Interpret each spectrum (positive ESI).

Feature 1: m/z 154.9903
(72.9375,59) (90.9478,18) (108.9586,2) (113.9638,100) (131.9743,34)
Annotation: Likely inorganic or metal-containing ion. RT = 5.8 min

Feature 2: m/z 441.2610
(57.0703,7)[C4H9+] (57.9140,5) (81.0704,7)[C6H9+] (83.0856,6)[C6H11+] (95.0853,6)[C7H11+] (95.1165,5) (97.1014,9)[C7H13+] (98.9844,51)[H4O4P+] (123.0414,10) (155.0105,100)[C3H8O5P+]
(173.0213,17)[C3H10O6P+] (225.1529,5) (229.0490,7) (299.2580,8)[C18H35O3+ loss of C2H7O5P] (329.8152,6) (382.0035,5)
Annotation: Tentatively the lipid LPG O-14:1 (C20H41O8P, [M+H]+). RT = 5.9 min

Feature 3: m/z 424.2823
(60.9957,5) (84.0810,11)[C5H10N+] (85.8781,6) (91.8635,7) (123.0414,11) (192.0490,7) (206.1392,7) (220.9349,7) (252.2686,100)[C17H34N+ loss of C3H9O6P] (253.2731,12)
(270.2794,35)[C17H36NO+ loss of C3H7O5P] (369.0426,6) (406.2729,17)[C20H41NO5P+ loss of H2O] (424.2819,10)[precursor]
Annotation: Ion C20H43NO6P+, likely [M+H]+ of C20H42NO6P; structure open. RT = 6.0 min

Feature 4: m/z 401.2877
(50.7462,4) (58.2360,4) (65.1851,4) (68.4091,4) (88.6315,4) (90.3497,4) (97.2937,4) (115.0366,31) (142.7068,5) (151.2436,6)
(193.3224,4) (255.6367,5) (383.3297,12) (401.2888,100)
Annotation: Best ion formula, uncertain: C20H42NaO6+. This scan alone may not settle the call. RT = 6.0 min

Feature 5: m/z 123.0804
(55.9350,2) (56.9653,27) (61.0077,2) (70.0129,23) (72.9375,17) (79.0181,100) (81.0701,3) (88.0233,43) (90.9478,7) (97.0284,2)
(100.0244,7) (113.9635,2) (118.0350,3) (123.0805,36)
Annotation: Ion C8H11O+, likely [M+H]+ of C8H10O; structure open. RT = 6.1 min

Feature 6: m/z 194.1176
(58.0657,18)[C3H8N+ loss of C8H8O2] (84.9600,2) (95.0493,1) (107.0492,3)[C7H7O+ loss of C4H9NO] (135.0442,61)[C8H7O2+ loss of C3H9N] (136.0475,3) (194.1177,100)[precursor]
Annotation: Tentatively (4-carboxyphenyl)methyl-trimethylazanium, C[N+](C)(C)Cc1ccc(C(=O)O)cc1 (C11H16NO2, [M]+). RT = 6.2 min.
Chance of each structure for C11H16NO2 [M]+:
(4-carboxyphenyl)methyl-trimethylazanium, C[N+](C)(C)Cc1ccc(C(=O)O)cc1 (0.58)
(3-carboxyphenyl)methyl-trimethylazanium, C[N+](C)(C)Cc1cccc(C(=O)O)c1 (0.06)
other (0.36)

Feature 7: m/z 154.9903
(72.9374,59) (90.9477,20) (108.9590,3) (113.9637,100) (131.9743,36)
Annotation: Likely inorganic or metal-containing ion. RT = 6.3 min

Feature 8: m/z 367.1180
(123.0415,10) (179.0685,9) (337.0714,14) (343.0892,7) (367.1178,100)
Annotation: The ion is C21H19O6+. This scan alone may not settle the call. RT = 6.4 min

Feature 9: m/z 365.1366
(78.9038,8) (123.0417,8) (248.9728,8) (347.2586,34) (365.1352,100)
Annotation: Best ion formula, uncertain: C20H22NaO5+. This scan alone may not settle the call. RT = 6.4 min

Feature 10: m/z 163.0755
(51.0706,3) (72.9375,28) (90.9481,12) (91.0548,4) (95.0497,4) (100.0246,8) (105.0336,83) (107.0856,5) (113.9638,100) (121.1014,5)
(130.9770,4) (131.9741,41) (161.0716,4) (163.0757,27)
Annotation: The ion is C10H11O2+. Some main peaks are unassigned, so the spectrum may be mixed. RT = 6.5 min

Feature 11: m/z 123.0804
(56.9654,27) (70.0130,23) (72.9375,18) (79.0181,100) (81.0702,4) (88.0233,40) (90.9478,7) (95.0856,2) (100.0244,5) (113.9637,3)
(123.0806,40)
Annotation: Ion C8H11O+, likely [M+H]+ of C8H10O; structure open. RT = 6.6 min

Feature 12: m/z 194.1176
(58.0656,15)[C3H8N+ loss of C8H8O2] (64.9778,1) (107.0491,4)[C7H7O+ loss of C4H9NO] (107.0857,1) (135.0442,63)[C8H7O2+ loss of C3H9N] (136.0478,2) (189.0432,2) (194.1177,100)[precursor]
Annotation: Tentatively (4-carboxyphenyl)methyl-trimethylazanium, C[N+](C)(C)Cc1ccc(C(=O)O)cc1 (C11H16NO2, [M]+). RT = 6.7 min.
Chance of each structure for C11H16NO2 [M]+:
(4-carboxyphenyl)methyl-trimethylazanium, C[N+](C)(C)Cc1ccc(C(=O)O)cc1 (0.57)
(3-carboxyphenyl)methyl-trimethylazanium, C[N+](C)(C)Cc1cccc(C(=O)O)c1 (0.06)
other (0.37)

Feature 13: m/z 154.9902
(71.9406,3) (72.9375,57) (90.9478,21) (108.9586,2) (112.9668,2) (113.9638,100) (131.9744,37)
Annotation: Likely inorganic or metal-containing ion. RT = 6.9 min

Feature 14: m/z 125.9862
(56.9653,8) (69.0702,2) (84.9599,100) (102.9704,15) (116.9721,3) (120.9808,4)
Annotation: Likely calcium adduct ion: CaC3H4NO2+. RT = 7.0 min

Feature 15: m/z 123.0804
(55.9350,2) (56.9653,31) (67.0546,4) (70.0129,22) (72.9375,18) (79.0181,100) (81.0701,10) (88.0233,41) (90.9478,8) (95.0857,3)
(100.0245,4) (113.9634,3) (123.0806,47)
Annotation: Ion C8H11O+, likely [M+H]+ of C8H10O; structure open. RT = 7.1 min

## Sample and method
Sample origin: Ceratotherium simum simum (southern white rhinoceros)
MS platform: Q Exactive
Study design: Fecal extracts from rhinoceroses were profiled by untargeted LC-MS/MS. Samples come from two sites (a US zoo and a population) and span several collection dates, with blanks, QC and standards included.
Health: healthy
Sex: female
Method: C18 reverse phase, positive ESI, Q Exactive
Extract: methanol-water (1:1)
Latitude and longitude as deposited: 32.88 N, 117.23 W
Setting: zoo
Material: feces
Study: SD Zoo - Rhino fecal samples 2019
Keywords: Rhino, fecal
Repository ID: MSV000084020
